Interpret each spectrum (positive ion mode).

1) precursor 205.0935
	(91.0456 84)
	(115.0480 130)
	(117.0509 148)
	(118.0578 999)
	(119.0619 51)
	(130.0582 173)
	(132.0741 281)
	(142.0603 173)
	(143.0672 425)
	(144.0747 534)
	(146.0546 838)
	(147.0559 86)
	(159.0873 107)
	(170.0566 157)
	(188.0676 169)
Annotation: Losses from the precursor: NH3 to 188.0676, H2O + NH3 to 170.0566, CH2O2 to 159.0873. By mass alone: 142.0603 C5H8N3O2+. No confident formula. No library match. Elutes at 173 s.

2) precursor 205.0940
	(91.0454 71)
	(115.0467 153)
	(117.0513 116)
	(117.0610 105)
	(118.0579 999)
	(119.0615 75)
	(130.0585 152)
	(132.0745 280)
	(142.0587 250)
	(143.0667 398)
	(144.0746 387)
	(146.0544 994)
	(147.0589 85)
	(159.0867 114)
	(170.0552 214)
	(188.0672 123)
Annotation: Losses from the precursor: NH3 to 188.0672. No confident formula. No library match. Elutes at 174 s.

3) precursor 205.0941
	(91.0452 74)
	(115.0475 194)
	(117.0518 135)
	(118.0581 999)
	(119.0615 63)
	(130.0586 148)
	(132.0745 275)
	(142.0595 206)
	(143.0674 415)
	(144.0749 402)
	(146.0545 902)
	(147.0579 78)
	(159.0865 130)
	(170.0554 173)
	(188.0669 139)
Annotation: Losses from the precursor: NH3 to 188.0669. No confident formula. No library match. Elutes at 176 s.

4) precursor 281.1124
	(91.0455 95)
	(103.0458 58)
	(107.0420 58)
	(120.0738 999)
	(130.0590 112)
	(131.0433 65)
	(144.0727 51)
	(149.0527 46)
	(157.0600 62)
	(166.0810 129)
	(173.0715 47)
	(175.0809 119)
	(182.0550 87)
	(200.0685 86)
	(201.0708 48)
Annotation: The ion is C13H17N2O5+. This scan alone may not settle the call. Much of the strong signal is not assigned to this ion. Elutes at 182 s.

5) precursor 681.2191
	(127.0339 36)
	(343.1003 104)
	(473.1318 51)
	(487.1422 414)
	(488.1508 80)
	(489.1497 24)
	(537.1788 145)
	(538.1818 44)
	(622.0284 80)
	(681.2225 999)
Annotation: Best ion formula, uncertain: C26H42NaO19+. Estimated probability 0.70. Elutes at 183 s.
Peak formulas, by exact mass: m/z 681.2225 C26H42NaO19+ (precursor); m/z 488.1508 C19H29NaO13+•; m/z 487.1422 C19H28NaO13+; m/z 343.1003 C13H20NaO9+

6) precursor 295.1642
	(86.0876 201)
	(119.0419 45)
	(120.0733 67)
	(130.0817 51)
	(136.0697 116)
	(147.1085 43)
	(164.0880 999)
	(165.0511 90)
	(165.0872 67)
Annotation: Best ion formula, uncertain: C15H23N2O4+. This scan alone may not settle the call. Much of the strong signal is not assigned to this ion. Elutes at 195 s.

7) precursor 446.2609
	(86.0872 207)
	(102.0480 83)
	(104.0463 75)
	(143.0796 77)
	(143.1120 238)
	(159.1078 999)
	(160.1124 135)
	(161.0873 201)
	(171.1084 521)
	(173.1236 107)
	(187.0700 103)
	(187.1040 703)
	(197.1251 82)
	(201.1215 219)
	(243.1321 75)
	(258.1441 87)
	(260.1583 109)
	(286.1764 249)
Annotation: Best ion formula, uncertain: C19H36N5O7+. This scan alone may not settle the call. Elutes at 197 s.

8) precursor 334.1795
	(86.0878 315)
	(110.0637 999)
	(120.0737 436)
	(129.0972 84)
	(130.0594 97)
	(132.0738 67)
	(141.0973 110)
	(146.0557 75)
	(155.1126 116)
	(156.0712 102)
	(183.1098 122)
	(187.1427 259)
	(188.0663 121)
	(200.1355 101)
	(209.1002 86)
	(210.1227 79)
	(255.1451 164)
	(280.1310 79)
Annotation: The ion is C14H28N3O4S+. This scan alone may not settle the call. Elutes at 210 s.

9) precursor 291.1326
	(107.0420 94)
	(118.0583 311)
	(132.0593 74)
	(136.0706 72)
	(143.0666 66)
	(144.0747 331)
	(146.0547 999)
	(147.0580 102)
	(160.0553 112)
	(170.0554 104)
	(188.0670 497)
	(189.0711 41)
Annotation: Best ion formula, uncertain: C15H19N2O4+. This scan alone may not settle the call. Much of the strong signal is not assigned to this ion. Elutes at 213 s.

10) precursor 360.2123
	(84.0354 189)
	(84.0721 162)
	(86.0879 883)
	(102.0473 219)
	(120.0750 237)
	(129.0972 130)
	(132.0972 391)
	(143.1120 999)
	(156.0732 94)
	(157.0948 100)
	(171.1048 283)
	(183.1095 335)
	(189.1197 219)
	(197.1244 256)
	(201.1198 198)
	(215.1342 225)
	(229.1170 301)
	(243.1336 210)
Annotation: The ion is C16H30N3O6+. This scan alone may not settle the call. Much of the strong signal is not assigned to this ion. Elutes at 221 s.

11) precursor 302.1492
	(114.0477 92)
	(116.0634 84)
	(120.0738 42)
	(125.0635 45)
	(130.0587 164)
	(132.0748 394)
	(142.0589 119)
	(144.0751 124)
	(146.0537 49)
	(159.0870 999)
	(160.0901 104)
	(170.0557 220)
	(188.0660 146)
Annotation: Best ion formula, uncertain: C16H20N3O3+. This scan alone may not settle the call. Much of the strong signal is not assigned to this ion. Elutes at 226 s.

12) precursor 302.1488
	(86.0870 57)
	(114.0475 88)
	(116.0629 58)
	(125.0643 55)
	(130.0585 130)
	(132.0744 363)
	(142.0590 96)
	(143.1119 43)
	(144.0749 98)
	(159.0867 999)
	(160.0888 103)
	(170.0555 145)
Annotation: Best ion formula, uncertain: C16H20N3O3+. This scan alone may not settle the call. Much of the strong signal is not assigned to this ion. Elutes at 229 s.

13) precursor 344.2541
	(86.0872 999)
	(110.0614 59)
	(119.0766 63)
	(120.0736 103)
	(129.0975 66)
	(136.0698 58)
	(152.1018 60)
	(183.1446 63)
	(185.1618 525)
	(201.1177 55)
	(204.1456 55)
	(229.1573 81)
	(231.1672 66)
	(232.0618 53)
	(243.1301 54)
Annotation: The ion is C17H34N3O4+. This scan alone may not settle the call. Much of the strong signal is not assigned to this ion. Elutes at 239 s.

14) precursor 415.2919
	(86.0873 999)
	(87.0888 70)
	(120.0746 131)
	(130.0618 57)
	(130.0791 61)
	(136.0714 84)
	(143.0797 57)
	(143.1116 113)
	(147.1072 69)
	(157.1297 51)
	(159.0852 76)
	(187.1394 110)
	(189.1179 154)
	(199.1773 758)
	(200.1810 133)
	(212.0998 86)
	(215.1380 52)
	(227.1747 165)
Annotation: The ion is C20H39N4O5+. This scan alone may not settle the call. Much of the strong signal is not assigned to this ion. Elutes at 247 s.

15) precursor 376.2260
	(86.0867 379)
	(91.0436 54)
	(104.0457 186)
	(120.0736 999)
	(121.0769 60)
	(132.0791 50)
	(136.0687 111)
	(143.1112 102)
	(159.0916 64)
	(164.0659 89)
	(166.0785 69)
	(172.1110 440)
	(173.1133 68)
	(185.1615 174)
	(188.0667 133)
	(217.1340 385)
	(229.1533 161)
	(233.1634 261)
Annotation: The ion is C17H34N3O4S+. This scan alone may not settle the call. Much of the strong signal is not assigned to this ion. Elutes at 248 s.

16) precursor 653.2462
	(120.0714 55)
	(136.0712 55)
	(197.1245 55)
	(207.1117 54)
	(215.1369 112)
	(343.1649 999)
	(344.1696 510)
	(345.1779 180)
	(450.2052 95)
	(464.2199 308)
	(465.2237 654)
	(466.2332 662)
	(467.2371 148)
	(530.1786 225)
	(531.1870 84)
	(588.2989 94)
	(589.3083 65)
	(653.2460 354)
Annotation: Best ion formula, uncertain: C33H41N4O6S2+. Estimated probability 0.68. Elutes at 248 s.
Peak formulas, by exact mass: m/z 653.2460 C33H41N4O6S2+ (precursor); m/z 530.1786 C26H32N3O5S2+; m/z 207.1117 C11H15N2O2+; m/z 197.1245 C5H17N4O4+; m/z 136.0712 C3H10N3O3+

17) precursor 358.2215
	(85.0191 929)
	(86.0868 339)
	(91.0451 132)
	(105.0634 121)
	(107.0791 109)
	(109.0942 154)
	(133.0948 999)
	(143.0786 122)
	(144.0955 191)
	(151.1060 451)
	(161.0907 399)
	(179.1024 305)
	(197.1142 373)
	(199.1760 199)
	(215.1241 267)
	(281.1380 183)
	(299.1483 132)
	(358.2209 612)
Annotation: Best ion formula, uncertain: C18H32NO6+. This scan alone may not settle the call. Much of the strong signal is not assigned to this ion. Elutes at 251 s.

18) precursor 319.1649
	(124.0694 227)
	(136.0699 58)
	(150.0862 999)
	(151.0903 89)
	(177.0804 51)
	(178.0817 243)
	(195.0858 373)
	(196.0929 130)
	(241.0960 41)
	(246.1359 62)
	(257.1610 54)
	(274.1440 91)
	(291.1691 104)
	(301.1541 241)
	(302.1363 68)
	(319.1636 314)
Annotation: The ion is C17H23N2O4+. This scan alone may not settle the call. Much of the strong signal is not assigned to this ion. Elutes at 252 s.

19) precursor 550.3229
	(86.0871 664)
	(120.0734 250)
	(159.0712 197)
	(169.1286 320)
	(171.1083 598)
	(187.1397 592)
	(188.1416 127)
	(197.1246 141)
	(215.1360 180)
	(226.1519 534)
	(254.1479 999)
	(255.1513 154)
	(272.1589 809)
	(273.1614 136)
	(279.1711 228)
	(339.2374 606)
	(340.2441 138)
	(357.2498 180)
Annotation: The ion is C27H44N5O7+. This scan alone may not settle the call. Elutes at 257 s.

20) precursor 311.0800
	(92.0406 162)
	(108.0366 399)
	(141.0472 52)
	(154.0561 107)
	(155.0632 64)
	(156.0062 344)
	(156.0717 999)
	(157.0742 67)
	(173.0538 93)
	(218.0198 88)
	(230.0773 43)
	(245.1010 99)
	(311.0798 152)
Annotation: Likely Sulfadimethoxine, COc1cc(NS(=O)(=O)c2ccc(N)cc2)nc(OC)n1 or a close isomer (C12H14N4O4S, [M+H]+). Estimated probability 0.73. Elutes at 287 s.
Ranked candidates for C12H14N4O4S [M+H]+: Sulfadimethoxine, COc1cc(NS(=O)(=O)c2ccc(N)cc2)nc(OC)n1, p=24%; Sulfadoxine, COc1ncnc(NS(=O)(=O)c2ccc(N)cc2)c1OC, p=11%; sulphamoprine, COc1cc(OC)nc(NS(=O)(=O)c2ccc(N)cc2)n1, p=3%; none of these, p=62%
Peak formulas, by exact mass: m/z 311.0798 C12H15N4O4S+ (precursor); m/z 155.0632 C7H11N2S+; m/z 154.0561 C7H10N2S+•; m/z 141.0472 C6H9N2S+

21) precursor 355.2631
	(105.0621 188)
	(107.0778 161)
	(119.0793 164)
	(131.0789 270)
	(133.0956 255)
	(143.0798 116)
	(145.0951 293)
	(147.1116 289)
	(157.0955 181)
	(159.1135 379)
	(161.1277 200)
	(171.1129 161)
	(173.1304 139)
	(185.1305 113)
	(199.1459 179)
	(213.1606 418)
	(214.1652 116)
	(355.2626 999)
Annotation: The ion is C24H35O2+. Much of the strong signal is not assigned to this ion. Elutes at 295 s.

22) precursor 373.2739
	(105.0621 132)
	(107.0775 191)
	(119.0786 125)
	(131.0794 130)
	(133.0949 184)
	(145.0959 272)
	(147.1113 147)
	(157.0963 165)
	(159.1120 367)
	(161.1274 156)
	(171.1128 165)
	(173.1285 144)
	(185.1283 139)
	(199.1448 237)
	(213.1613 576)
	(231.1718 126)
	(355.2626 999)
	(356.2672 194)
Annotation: The ion is C24H37O3+. Much of the strong signal is not assigned to this ion. Elutes at 296 s.

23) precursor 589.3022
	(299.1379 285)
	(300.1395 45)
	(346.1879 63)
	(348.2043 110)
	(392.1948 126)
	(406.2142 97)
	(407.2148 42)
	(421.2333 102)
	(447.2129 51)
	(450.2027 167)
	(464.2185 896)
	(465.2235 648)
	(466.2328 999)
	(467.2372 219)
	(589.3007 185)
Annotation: Ion C33H41N4O6+, likely [M+H]+ of C33H40N4O6; structure open. Estimated probability 0.86. Elutes at 300 s.
Ranked candidates for C33H40N4O6 [M+H]+: CC=C1C(=CC2=NC(=Cc3[nH]c(CC4NC(=O)C(CC)=C4C)c(C)c3CCC(=O)O)C(CCC(=O)O)=C2C)NC(=O)C1C (in silico), p=13%; none of these, p=87%
Peak formulas, by exact mass: m/z 589.3007 C33H41N4O6+ (precursor); m/z 466.2328 C26H32N3O5+; m/z 465.2235 C26H31N3O5+•; m/z 464.2185 C26H30N3O5+; m/z 450.2027 C25H28N3O5+; m/z 421.2333 C22H33N2O6+; m/z 348.2043 C19H28N2O4+•; m/z 299.1379 C17H19N2O3+

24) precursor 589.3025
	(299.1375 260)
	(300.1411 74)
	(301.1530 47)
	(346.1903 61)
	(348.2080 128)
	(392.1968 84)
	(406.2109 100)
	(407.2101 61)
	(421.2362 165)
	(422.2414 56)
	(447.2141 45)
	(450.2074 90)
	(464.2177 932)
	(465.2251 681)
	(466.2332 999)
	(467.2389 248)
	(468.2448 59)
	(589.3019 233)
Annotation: Ion C33H41N4O6+, likely [M+H]+ of C33H40N4O6; structure open. Estimated probability 0.86. Elutes at 302 s.
Ranked candidates for C33H40N4O6 [M+H]+: CC=C1C(=CC2=NC(=Cc3[nH]c(CC4NC(=O)C(CC)=C4C)c(C)c3CCC(=O)O)C(CCC(=O)O)=C2C)NC(=O)C1C (in silico), p=13%; none of these, p=87%
Peak formulas, by exact mass: m/z 589.3019 C33H41N4O6+ (precursor); m/z 466.2332 C26H32N3O5+; m/z 465.2251 C28H33O6+; m/z 464.2177 C26H30N3O5+; m/z 450.2074 C30H28NO3+; m/z 421.2362 C27H33O4+; m/z 406.2109 C24H28N3O3+; m/z 392.1968 C23H26N3O3+; m/z 348.2080 C22H26N3O+; m/z 346.1903 C22H24N3O+; m/z 301.1530 C17H21N2O3+; m/z 299.1375 C17H19N2O3+

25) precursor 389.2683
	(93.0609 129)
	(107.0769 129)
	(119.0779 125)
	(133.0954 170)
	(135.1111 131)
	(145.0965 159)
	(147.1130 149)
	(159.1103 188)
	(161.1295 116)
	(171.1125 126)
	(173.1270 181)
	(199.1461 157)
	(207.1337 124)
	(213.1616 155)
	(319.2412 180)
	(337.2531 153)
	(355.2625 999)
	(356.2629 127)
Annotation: The ion is C24H37O4+. Much of the strong signal is not assigned to this ion. Elutes at 303 s.

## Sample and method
Source: Kyphosus cinerascens
Acquired on: maXis
Preparation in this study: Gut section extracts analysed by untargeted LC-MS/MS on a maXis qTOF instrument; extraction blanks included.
Run details: setting: wild-caught; material: gut (foregut or midgut); treatment: wild diet
Study: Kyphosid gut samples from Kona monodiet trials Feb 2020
Keywords: fish, seaweed, digestion, metabolomics
